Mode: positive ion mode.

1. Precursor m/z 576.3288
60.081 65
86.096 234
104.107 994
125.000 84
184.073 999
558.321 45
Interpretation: C28H51NO9P+; most likely C28H50NO9P as [M+H]+. No structure assigned. Likely class: Glycerophospholipids. Retention time: 3.3 min.
Peak assignments: 558.321: C28H49NO8P+ | 184.073: C5H15NO4P+ | 125.000: C2H6O4P+ | 104.107: C5H14NO+ | 86.096: C5H12N+ | 60.081: C3H10N+

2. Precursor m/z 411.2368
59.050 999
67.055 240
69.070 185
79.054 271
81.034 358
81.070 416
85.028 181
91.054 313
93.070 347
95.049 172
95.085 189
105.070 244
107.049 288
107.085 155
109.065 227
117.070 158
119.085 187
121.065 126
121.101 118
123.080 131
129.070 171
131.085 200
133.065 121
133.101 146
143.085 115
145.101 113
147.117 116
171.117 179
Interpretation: C22H35O7+; most likely C22H34O7 as [M+H]+. No structure assigned. Retention time: 3.4 min.
Peak assignments: 171.117: C13H15+ | 147.117: C11H15+ | 145.101: C11H13+ | 143.085: C11H11+ | 133.101: C10H13+ | 133.065: C9H9O+ | 131.085: C10H11+ | 129.070: C10H9+ | 123.080: C8H11O+ | 121.101: C9H13+ | 121.065: C8H9O+ | 119.085: C9H11+ | 117.070: C9H9+ | 109.065: C7H9O+ | 107.085: C8H11+ | 107.049: C7H7O+ | 105.070: C8H9+ | 95.085: C7H11+ | 95.049: C6H7O+ | 93.070: C7H9+ | 91.054: C7H7+ | 85.028: C4H5O2+ | 81.070: C6H9+ | 81.034: C5H5O+ | 79.054: C6H7+ | 69.070: C5H9+ | 67.055: C5H7+ | 59.050: C3H7O+
Possible structures for C22H34O7 [M+H]+ (probability): Forskolin, C=CC1(C)CC(=O)C2(O)C(C)(O1)C(OC(C)=O)C(O)C1C(C)(C)CCC(O)C12C, p=18% | not listed, p=82%

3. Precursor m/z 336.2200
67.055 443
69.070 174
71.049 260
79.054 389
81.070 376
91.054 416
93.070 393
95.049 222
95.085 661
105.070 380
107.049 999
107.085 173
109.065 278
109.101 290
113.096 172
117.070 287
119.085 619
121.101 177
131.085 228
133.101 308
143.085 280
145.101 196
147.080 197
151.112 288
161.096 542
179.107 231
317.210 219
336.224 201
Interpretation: Candidate ion formulas, none certain: C16H34NO4S+ (100% of fragment height). Top candidate: [M+H]+ of C16H33NO4S. Under C16H34NO4S+: fragment formulas: 179.107 C11H15O2+, 161.096 C11H13O+, 151.112 C10H15O+, 147.080 C10H11O+, 145.101 C11H13+, 143.085 C11H11+, 133.101 C10H13+, 131.085 C10H11+, 121.101 C9H13+, 119.085 C9H11+, 117.070 C9H9+, 113.096 C7H13O+, 109.101 C8H13+, 109.065 C7H9O+, 107.085 C8H11+, 107.049 C7H7O+, 105.070 C8H9+, 95.085 C7H11+, 95.049 C6H7O+, 93.070 C7H9+, 91.054 C7H7+, 81.070 C6H9+, 79.054 C6H7+, 71.049 C4H7O+, 69.070 C5H9+, 67.055 C5H7+. Retention time: 3.5 min.

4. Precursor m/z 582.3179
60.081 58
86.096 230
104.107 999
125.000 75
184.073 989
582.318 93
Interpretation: Tentative composition C28H50NNaO8P+. Another ion of the same compound would help confirm this. Retention time: 3.6 min.
Peak assignments: 582.318: C28H50NNaO8P+ precursor | 104.107: C5H14NO+ | 86.096: C5H12N+ | 60.081: C3H10N+

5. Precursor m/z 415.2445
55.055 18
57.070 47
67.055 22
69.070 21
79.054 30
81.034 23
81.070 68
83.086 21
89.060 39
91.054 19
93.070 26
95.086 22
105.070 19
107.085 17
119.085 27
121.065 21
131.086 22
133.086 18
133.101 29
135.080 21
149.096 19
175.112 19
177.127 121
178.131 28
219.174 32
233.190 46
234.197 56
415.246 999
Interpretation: Tentative composition C23H36NaO5+. Retention time: 3.7 min.
Peak assignments: 415.246: C23H36NaO5+ precursor | 234.197: C16H26O+• | 233.190: C16H25O+ | 219.174: C15H23O+ | 177.127: C12H17O+ | 175.112: C12H15O+ | 149.096: C10H13O+ | 135.080: C9H11O+ | 133.101: C10H13+ | 131.086: C10H11+ | 121.065: C8H9O+ | 119.085: C9H11+ | 107.085: C8H11+ | 105.070: C8H9+ | 95.086: C7H11+ | 93.070: C7H9+ | 91.054: C7H7+ | 83.086: C6H11+ | 81.070: C6H9+ | 81.034: C5H5O+ | 79.054: C6H7+ | 69.070: C5H9+ | 67.055: C5H7+ | 57.070: C4H9+ | 55.055: C4H7+

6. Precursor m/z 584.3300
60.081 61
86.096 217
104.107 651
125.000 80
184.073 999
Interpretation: Tentatively the lipid LPC 22:6;O (C30H50NO8P, [M+H]+). Retention time: 3.8 min.
Peak assignments: 184.073: C5H15NO4P+ | 125.000: C2H6O4P+ | 104.107: C5H14NO+ | 86.096: C5H12N+ | 60.081: C3H10N+

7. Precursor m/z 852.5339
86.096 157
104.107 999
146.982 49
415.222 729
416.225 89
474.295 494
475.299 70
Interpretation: Low-mass fragments fit 104.107 C5H14NO+, 86.096 C5H12N+. Often a marker: 104.107 (choline); isomers are possible. Retention time: 3.8 min.

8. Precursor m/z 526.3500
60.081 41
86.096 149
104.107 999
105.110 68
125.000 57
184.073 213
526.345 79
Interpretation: Tentatively the lipid LPC 17:0;O (C25H52NO8P, [M+H]+). Retention time: 3.9 min.
Peak assignments: 526.345: C25H53NO8P+ precursor | 184.073: C5H15NO4P+ | 125.000: C2H6O4P+ | 104.107: C5H14NO+ | 86.096: C5H12N+ | 60.081: C3H10N+

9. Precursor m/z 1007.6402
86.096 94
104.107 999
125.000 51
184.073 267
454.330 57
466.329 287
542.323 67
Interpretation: Low-mass fragments fit 104.107 C5H14NO+, 86.096 C5H12N+. Often a marker: 104.107 (choline); isomers are possible. Retention time: 4.0 min.

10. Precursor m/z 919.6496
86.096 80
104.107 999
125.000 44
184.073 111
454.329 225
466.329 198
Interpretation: Low-mass fragments fit 104.107 C5H14NO+, 86.096 C5H12N+. Often a marker: 104.107 (choline); isomers are possible. Retention time: 4.0 min.

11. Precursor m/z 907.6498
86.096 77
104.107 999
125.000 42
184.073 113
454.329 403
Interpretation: Tentative composition C44H97N2O12P2+. Retention time: 4.0 min.
Peak assignments: 184.073: C5H15NO4P+ | 125.000: C2H6O4P+ | 104.107: C5H14NO+ | 86.096: C5H12N+

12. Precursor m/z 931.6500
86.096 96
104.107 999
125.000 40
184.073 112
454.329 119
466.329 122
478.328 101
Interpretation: Tentatively the lipid LPC O-15:1 (C23H48NO6P, [2M+H]+). Another ion of the same compound would help confirm this. Retention time: 4.0 min.
Peak assignments: 478.328: C24H49NO6P+ | 184.073: C5H15NO4P+ | 125.000: C2H6O4P+ | 104.107: C5H14NO+ | 86.096: C5H12N+

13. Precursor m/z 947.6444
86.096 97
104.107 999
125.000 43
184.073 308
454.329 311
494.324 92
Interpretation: Low-mass fragments fit 104.107 C5H14NO+, 86.096 C5H12N+. Often a marker: 104.107 (choline); isomers are possible. Retention time: 4.0 min.

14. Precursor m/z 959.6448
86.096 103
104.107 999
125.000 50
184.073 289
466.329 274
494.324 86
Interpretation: Low-mass fragments fit 104.107 C5H14NO+, 86.096 C5H12N+. Often a marker: 104.107 (choline); isomers are possible. Retention time: 4.0 min.

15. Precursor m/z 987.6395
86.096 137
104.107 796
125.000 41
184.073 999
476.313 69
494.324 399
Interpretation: Tentative composition C48H97N2O14P2+. Likely class: Glycerophospholipids. Retention time: 4.0 min.
Peak assignments: 184.073: C5H15NO4P+ | 125.000: C2H6O4P+ | 104.107: C5H14NO+ | 86.096: C5H12N+

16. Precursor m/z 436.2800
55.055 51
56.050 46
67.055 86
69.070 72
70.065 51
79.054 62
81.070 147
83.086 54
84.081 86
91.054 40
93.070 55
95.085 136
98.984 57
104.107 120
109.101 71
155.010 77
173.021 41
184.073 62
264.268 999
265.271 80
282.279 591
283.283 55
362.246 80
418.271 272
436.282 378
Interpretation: Probably LPE O-16:2, C21H42NO6P, as [M+H]+. Retention time: 4.1 min.
Peak assignments: 436.282: C21H43NO6P+ precursor | 418.271: C21H41NO5P+ | 362.246: C18H37NO4P+ | 282.279: C18H36NO+ | 264.268: C18H34N+ | 184.073: C5H15NO4P+ | 173.021: C3H10O6P+ | 155.010: C3H8O5P+ | 109.101: C8H13+ | 104.107: C5H14NO+ | 98.984: H4O4P+ | 95.085: C7H11+ | 93.070: C7H9+ | 91.054: C7H7+ | 84.081: C5H10N+ | 83.086: C6H11+ | 81.070: C6H9+ | 79.054: C6H7+ | 70.065: C4H8N+ | 69.070: C5H9+ | 67.055: C5H7+ | 56.050: C3H6N+ | 55.055: C4H7+

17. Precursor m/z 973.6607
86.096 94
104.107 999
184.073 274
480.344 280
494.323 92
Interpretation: Low-mass fragments fit 104.107 C5H14NO+, 86.096 C5H12N+. Often a marker: 104.107 (choline); isomers are possible. Retention time: 4.1 min.

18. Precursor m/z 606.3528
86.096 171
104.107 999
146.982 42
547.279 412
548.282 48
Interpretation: Tentatively the lipid LPC 23:5 (C31H54NO7P, [M+Na]+). Retention time: 4.1 min.
Peak assignments: 547.279: C28H45NaO7P+ | 146.982: C2H5NaO4P+ | 104.107: C5H14NO+ | 86.096: C5H12N+

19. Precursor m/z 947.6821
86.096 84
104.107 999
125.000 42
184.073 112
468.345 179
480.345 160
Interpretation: Low-mass fragments fit 104.107 C5H14NO+, 86.096 C5H12N+. Often a marker: 104.107 (choline); isomers are possible. Retention time: 4.1 min.

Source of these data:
Source given for the study: environmental samples
MS platform: Q Exactive
Study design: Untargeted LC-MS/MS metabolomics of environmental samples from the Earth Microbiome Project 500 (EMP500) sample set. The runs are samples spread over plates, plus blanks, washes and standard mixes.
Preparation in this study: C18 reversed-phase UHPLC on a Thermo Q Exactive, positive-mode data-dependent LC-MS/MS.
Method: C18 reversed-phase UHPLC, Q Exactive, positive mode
Study: EMP 500 Metabolomics
